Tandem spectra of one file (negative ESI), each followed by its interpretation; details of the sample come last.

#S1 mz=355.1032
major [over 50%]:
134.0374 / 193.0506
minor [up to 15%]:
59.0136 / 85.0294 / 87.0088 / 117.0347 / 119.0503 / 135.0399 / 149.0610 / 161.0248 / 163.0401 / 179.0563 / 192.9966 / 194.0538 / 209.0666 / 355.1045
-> [M-H]- of C16H20O9; probably Feruloyl Hexoside, COc1cc(C=CC(=O)OC2OC(CO)C(O)C(O)C2O)ccc1O or a near isomer. Class: Cinnamic acids and derivatives. Confidence 0.89. Collision energy 27.5.
Annotated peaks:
- m/z 59.0136 C2H3O2-
- m/z 85.0294 C4H5O2-
- m/z 87.0088 C3H3O3-
- m/z 117.0347 C8H5O-
- m/z 119.0503 C8H7O-
- m/z 134.0374 C8H6O2-•
- m/z 149.0610 C9H9O2-
- m/z 161.0248 C9H5O3-
- m/z 163.0401 C9H7O3-
- m/z 179.0563 C6H11O6-
- m/z 193.0506 C10H9O4-
- m/z 209.0666 C7H13O7-
- m/z 355.1045 precursor
Structure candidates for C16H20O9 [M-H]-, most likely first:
- 39% Feruloyl Hexoside, COc1cc(C=CC(=O)OC2OC(CO)C(O)C(O)C2O)ccc1O
- 61% other

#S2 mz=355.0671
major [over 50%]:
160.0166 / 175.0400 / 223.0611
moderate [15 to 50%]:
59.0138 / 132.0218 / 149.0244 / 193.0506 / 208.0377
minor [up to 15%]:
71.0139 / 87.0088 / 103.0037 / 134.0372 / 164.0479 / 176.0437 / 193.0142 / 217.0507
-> C15H15O10-; most likely C15H16O10 as [M-H]-. No structure assigned. Confidence 0.81. Collision energy 27.5.
Annotated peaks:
- m/z 59.0138 C2H3O2-
- m/z 71.0139 C3H3O2-
- m/z 87.0088 C3H3O3-
- m/z 103.0037 C3H3O4-
- m/z 149.0244 C8H5O3-
- m/z 164.0479 C9H8O3-•
- m/z 175.0400 C10H7O3-
- m/z 193.0142 C9H5O5-
- m/z 193.0506 C10H9O4-
- m/z 208.0377 C10H8O5-•
- m/z 217.0507 C12H9O4-
- m/z 223.0611 C11H11O5-

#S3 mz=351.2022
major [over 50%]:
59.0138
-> [M+CH3COO]- of C14H28O6; probably Octyl beta-D-glucopyranoside, CCCCCCCCOC1OC(CO)C(O)C(O)C1O or a near isomer. Confidence 0.71. Collision energy 27.5.
Annotated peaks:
- m/z 59.0138 C2H3O2-
Structure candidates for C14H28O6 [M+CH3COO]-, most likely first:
- 30% Octyl beta-D-glucopyranoside, CCCCCCCCOC1OC(CO)C(O)C(O)C1O
- 3% CCCCCC(CC)OC1OC(CO)C(O)C(O)C1O
- 67% other

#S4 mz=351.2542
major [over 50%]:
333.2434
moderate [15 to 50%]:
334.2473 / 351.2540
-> C21H35O4-; most likely C21H36O4 as [M-H]-. No structure assigned. Collision energy 27.5.

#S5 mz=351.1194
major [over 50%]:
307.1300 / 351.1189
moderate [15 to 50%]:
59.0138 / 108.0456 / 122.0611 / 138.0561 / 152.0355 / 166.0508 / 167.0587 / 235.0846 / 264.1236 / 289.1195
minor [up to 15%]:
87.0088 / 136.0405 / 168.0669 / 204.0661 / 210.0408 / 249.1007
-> Mass differences fit CO2 to 307.1300. Fragments with one fitting formula: 168.0669 C8H10NO3-, 152.0355 C7H6NO3-, 138.0561 C7H8NO2-, 136.0405 C7H6NO2-, 122.0611 C7H8NO-, 108.0456 C6H6NO-, 87.0088 C3H3O3-, 59.0138 C2H3O2-. Formula: undetermined. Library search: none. Collision energy 27.5.

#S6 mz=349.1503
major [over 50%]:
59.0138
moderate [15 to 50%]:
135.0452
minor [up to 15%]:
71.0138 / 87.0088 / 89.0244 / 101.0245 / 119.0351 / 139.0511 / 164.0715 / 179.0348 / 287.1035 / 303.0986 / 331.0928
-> C15H25O9-; most likely C15H26O9 as [M-H]-. No structure assigned. Confidence 0.85. Collision energy 27.5.
Annotated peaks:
- m/z 59.0138 C2H3O2-
- m/z 71.0138 C3H3O2-
- m/z 87.0088 C3H3O3-
- m/z 89.0244 C3H5O3-
- m/z 101.0245 C4H5O3-
- m/z 119.0351 C4H7O4-
- m/z 135.0452 C8H7O2-
- m/z 179.0348 C9H7O4-

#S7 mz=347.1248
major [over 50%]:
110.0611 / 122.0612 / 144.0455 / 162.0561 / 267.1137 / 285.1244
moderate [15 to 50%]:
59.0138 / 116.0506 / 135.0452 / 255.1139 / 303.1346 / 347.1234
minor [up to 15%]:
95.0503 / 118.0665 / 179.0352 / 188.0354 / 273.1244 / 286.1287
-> Tentative composition C17H19N2O6-. Confidence 0.81. Collision energy 27.5.
Annotated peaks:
- m/z 59.0138 C2H3O2-
- m/z 95.0503 C6H7O-
- m/z 110.0611 C6H8NO-
- m/z 116.0506 C8H6N-
- m/z 118.0665 C8H8N-
- m/z 122.0612 C7H8NO-
- m/z 135.0452 C8H7O2-
- m/z 144.0455 C9H6NO-
- m/z 162.0561 C9H8NO2-
- m/z 179.0352 C9H7O4-
- m/z 188.0354 C10H6NO3-
- m/z 255.1139 C15H15N2O2- loss of C2H4O4
- m/z 267.1137 C16H15N2O2- loss of CH4O4
- m/z 273.1244 C15H17N2O3- loss of C2H2O3
- m/z 285.1244 C16H17N2O3- loss of CH2O3
- m/z 347.1234 precursor

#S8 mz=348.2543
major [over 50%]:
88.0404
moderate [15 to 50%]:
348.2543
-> Tentatively the lipid FA 18:3 amide of alanine (C21H35NO3, [M-H]-). Confidence 0.54. Collision energy 27.5.
Annotated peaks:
- m/z 88.0404 C3H6NO2-
- m/z 348.2543 precursor

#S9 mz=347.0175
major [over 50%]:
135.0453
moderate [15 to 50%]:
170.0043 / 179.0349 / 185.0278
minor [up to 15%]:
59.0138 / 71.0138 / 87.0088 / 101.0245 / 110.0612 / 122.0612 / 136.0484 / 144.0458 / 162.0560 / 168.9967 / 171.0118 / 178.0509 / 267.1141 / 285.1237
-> [M+Cl]- of C13H12O9; a weak lead is caftaric acid, O=C(C=Cc1ccc(O)c(O)c1)OC(C(=O)O)C(O)C(=O)O or something close to it. Confidence 0.56. Collision energy 27.5.
Annotated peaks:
- m/z 59.0138 C2H3O2-
- m/z 71.0138 C3H3O2-
- m/z 87.0088 C3H3O3-
- m/z 101.0245 C4H5O3-
- m/z 135.0453 C8H7O2-
- m/z 179.0349 C9H7O4-
Structure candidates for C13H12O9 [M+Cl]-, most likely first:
- 35% caftaric acid, O=C(C=Cc1ccc(O)c(O)c1)OC(C(=O)O)C(O)C(=O)O
- 65% other

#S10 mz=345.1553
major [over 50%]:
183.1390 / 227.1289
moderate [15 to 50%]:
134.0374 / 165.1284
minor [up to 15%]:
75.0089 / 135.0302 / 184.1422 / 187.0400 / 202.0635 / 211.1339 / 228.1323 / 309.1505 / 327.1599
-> C16H25O8-; most likely C16H26O8 as [M-H]-. No structure assigned. Confidence 0.84. Collision energy 27.5.
Annotated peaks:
- m/z 75.0089 C2H3O3-
- m/z 134.0374 C8H6O2-•
- m/z 135.0302 C4H7O5-
- m/z 165.1284 C11H17O-
- m/z 183.1390 C11H19O2-
- m/z 187.0400 C11H7O3-
- m/z 211.1339 C12H19O3-
- m/z 227.1289 C12H19O4-

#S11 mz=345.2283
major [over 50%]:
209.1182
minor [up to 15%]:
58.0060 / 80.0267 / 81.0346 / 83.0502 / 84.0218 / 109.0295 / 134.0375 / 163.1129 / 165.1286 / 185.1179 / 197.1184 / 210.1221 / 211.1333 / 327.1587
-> Composition C18H33O6-; not identified further. Much of the strong signal is not assigned to this ion. Collision energy 27.5.

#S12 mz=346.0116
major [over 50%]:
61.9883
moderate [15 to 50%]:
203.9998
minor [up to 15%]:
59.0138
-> Fragments with one fitting formula: 59.0138 C2H3O2-. Formula: undetermined. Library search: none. Collision energy 27.5.

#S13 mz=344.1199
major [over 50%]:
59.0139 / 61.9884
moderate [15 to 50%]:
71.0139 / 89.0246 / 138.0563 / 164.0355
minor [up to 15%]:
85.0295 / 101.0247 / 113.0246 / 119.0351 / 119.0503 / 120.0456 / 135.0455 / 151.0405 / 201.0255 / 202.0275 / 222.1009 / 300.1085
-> Fragments with one fitting formula: 138.0563 C7H8NO2-, 120.0456 C7H6NO-, 119.0351 C4H7O4-, 113.0246 C5H5O3-, 101.0247 C4H5O3-, 89.0246 C3H5O3-, 71.0139 C3H3O2-, 59.0139 C2H3O2-. Commonly read as 89.0246 (lactate), though other structures fit. Formula: undetermined. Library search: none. Collision energy 27.5.

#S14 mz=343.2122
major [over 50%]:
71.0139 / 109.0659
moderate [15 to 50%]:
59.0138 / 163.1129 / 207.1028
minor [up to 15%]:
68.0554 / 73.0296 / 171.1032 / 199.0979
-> Tentative composition C18H31O6-. Confidence 0.66. Collision energy 27.5.
Annotated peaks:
- m/z 59.0138 C2H3O2-
- m/z 71.0139 C3H3O2-
- m/z 73.0296 C3H5O2-
- m/z 109.0659 C7H9O-
- m/z 163.1129 C11H15O-
- m/z 171.1032 C9H15O3-
- m/z 199.0979 C10H15O4-

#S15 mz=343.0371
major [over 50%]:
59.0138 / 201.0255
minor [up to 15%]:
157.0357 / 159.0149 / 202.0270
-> Fragments with one fitting formula: 59.0138 C2H3O2-. Candidate ion formulas, none certain: C14H10F3N2O3S-, score 0.39. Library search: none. Collision energy 27.5.

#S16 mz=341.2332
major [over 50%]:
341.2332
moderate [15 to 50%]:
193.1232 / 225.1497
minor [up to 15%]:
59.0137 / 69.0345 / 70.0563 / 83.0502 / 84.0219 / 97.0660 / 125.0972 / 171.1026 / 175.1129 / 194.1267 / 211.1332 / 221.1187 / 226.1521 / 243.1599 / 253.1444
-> Tentatively the lipid FA 18:2;O3 methyl ester (C19H34O5, [M-H]-). Confidence 0.57. Collision energy 27.5.
Annotated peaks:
- m/z 59.0137 C2H3O2-
- m/z 69.0345 C4H5O-
- m/z 83.0502 C5H7O-
- m/z 97.0660 C6H9O-
- m/z 125.0972 C8H13O-
- m/z 171.1026 C9H15O3-
- m/z 175.1129 C12H15O-
- m/z 193.1232 C12H17O2-
- m/z 225.1497 C13H21O3-
- m/z 243.1599 C13H23O4- loss of C6H10O
- m/z 253.1444 C14H21O4- loss of C5H12O
- m/z 341.2332 precursor

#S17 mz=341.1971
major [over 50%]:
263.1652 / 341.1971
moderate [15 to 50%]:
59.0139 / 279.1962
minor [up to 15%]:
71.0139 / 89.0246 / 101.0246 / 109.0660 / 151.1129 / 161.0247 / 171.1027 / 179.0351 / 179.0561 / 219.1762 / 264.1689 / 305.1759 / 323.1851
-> C18H29O6-; most likely C18H30O6 as [M-H]-. No structure assigned. Confidence 0.84. Collision energy 27.5.
Annotated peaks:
- m/z 59.0139 C2H3O2-
- m/z 71.0139 C3H3O2-
- m/z 89.0246 C3H5O3-
- m/z 101.0246 C4H5O3-
- m/z 109.0660 C7H9O-
- m/z 151.1129 C10H15O-
- m/z 161.0247 C9H5O3-
- m/z 171.1027 C9H15O3-
- m/z 179.0351 C9H7O4-
- m/z 179.0561 C6H11O6-
- m/z 219.1762 C15H23O-
- m/z 263.1652 C16H23O3- loss of C2H6O3
- m/z 305.1759 C18H25O4- loss of 2 H2O
- m/z 341.1971 precursor
Structure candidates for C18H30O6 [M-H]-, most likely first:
- 8% CCC(C=CC1C2CC(OO2)C1CCCCCCCC(=O)O)OO
- 92% other

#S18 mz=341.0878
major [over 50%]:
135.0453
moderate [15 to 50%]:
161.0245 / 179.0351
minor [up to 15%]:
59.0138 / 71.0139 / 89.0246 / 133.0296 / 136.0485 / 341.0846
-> [M-H]- of C15H18O9; probably Caffeic acid 3-glucoside, O=C(O)C=Cc1ccc(O)c(OC2OC(CO)C(O)C(O)C2O)c1 or a near isomer. Confidence 0.83. Collision energy 27.5.
Annotated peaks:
- m/z 59.0138 C2H3O2-
- m/z 71.0139 C3H3O2-
- m/z 89.0246 C3H5O3-
- m/z 133.0296 C8H5O2-
- m/z 135.0453 C8H7O2-
- m/z 161.0245 C9H5O3-
- m/z 179.0351 C9H7O4-
Structure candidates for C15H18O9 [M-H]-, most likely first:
- 10% Glucocaffeic acid, O=C(O)C=Cc1ccc(OC2OC(CO)C(O)C(O)C2O)c(O)c1
- 10% Caffeic acid hexoside, O=C(C=Cc1ccc(O)c(O)c1)OC1OC(CO)C(O)C(O)C1O
- 6% Caffeic acid 3-glucoside, O=C(O)C=Cc1ccc(O)c(OC2OC(CO)C(O)C(O)C2O)c1
- 74% other

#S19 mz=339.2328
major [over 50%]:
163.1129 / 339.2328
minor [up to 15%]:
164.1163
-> [M-H]- of C23H32O2, probably 2,2`-Methylenebis(6-tert-butyl-p-cresol), Cc1cc(Cc2cc(C)cc(C(C)(C)C)c2O)c(O)c(C(C)(C)C)c1. Class: Benzene and substituted derivatives. Confidence 0.88. Collision energy 27.5.
Annotated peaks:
- m/z 163.1129 C11H15O- (piece *c1cc(C)cc(C(C)(C)C)c1O)
- m/z 339.2328 precursor
Structure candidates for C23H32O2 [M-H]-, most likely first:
- 88% 2,2`-Methylenebis(6-tert-butyl-p-cresol), Cc1cc(Cc2cc(C)cc(C(C)(C)C)c2O)c(O)c(C(C)(C)C)c1
- 12% other

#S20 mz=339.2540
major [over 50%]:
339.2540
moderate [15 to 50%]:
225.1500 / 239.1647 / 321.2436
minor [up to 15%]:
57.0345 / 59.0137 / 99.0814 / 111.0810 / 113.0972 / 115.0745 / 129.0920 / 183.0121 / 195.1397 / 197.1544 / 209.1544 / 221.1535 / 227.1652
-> Composition C20H35O4-; not identified further. Confidence 1.00. Collision energy 27.5.
Annotated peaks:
- m/z 57.0345 C3H5O-
- m/z 59.0137 C2H3O2-
- m/z 99.0814 C6H11O-
- m/z 111.0810 C7H11O-
- m/z 113.0972 C7H13O-
- m/z 129.0920 C7H13O2-
- m/z 195.1397 C12H19O2-
- m/z 197.1544 C12H21O2-
- m/z 209.1544 C13H21O2-
- m/z 225.1500 C13H21O3-
- m/z 227.1652 C13H23O3-
- m/z 321.2436 C20H33O3- loss of H2O
- m/z 339.2540 precursor

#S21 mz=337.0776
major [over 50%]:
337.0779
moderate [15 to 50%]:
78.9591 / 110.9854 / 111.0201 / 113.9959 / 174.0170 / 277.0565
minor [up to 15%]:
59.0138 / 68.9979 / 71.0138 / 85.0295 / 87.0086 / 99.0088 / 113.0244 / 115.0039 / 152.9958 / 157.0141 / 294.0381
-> Composition C12H17O11-; not identified further. Collision energy 27.5.

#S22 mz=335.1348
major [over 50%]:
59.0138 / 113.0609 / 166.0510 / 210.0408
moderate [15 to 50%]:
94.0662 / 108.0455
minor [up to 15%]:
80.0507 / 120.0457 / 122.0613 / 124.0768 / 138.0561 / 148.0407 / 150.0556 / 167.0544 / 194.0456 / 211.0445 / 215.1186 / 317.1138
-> Fragments with one fitting formula: 166.0510 C8H8NO3-, 138.0561 C7H8NO2-, 124.0768 C7H10NO-, 113.0609 C6H9O2-, 108.0455 C6H6NO-, 94.0662 C6H8N-, 80.0507 C5H6N-, 59.0138 C2H3O2-. Formula: undetermined. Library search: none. Collision energy 27.5.

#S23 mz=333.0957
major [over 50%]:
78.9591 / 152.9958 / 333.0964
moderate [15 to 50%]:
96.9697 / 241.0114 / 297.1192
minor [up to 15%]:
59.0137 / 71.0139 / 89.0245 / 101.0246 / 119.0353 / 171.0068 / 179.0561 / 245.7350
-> Mass differences fit HCl to 297.1192. Fragments with one fitting formula: 119.0353 C4H7O4-, 101.0246 C4H5O3-, 89.0245 C3H5O3-, 71.0139 C3H3O2-, 59.0137 C2H3O2-. Formula: undetermined. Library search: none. Collision energy 27.5.

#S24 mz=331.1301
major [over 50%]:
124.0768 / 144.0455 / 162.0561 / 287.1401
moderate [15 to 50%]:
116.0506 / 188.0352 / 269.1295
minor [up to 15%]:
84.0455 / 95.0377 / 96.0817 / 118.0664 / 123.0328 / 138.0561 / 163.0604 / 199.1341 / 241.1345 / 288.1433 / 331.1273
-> Mass differences fit CO2 to 287.1401. Candidate ion formulas, none certain: C17H19N2O5-, score 0.82. If right, neutral C17H20N2O5, [M-H]-. If C17H19N2O5-: peaks explained: 287.1401 C16H19N2O3-, 269.1295 C16H17N2O2-, 241.1345 C15H17N2O-, 188.0352 C10H6NO3-, 162.0561 C9H8NO2-, 144.0455 C9H6NO-, 138.0561 C7H8NO2-, 124.0768 C7H10NO-, 118.0664 C8H8N-, 116.0506 C8H6N-, 96.0817 C6H10N-, 84.0455 C4H6NO-. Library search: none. Collision energy 27.5.

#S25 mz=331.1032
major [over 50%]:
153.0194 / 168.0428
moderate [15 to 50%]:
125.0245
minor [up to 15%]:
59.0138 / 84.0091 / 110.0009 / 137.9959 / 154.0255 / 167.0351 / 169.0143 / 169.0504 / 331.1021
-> [M-H]- of C14H20O9; a weak lead is Koaburaside, COc1cc(OC2OC(CO)C(O)C(O)C2O)cc(OC)c1O or something close to it. Class: Organooxygen compounds. Confidence 0.52. Collision energy 27.5.
Annotated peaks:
- m/z 59.0138 C2H3O2-
- m/z 125.0245 C6H5O3-
- m/z 153.0194 C7H5O4-
- m/z 167.0351 C8H7O4-
- m/z 168.0428 C8H8O4-•
- m/z 169.0143 C7H5O5-
- m/z 169.0504 C8H9O4-
- m/z 331.1021 precursor
Structure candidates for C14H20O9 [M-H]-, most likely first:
- 41% Koaburaside, COc1cc(OC2OC(CO)C(O)C(O)C2O)cc(OC)c1O
- 7% Leonuriside A, COc1cc(O)cc(OC)c1OC1OC(CO)C(O)C(O)C1O
- 52% other

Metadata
Species named by the depositors: Pterocarpus macrocarpus
MS platform: Q Exactive
Study: Reference metabolome of Pterocarpus macrocarpus, several tissues, redundant spectra removed
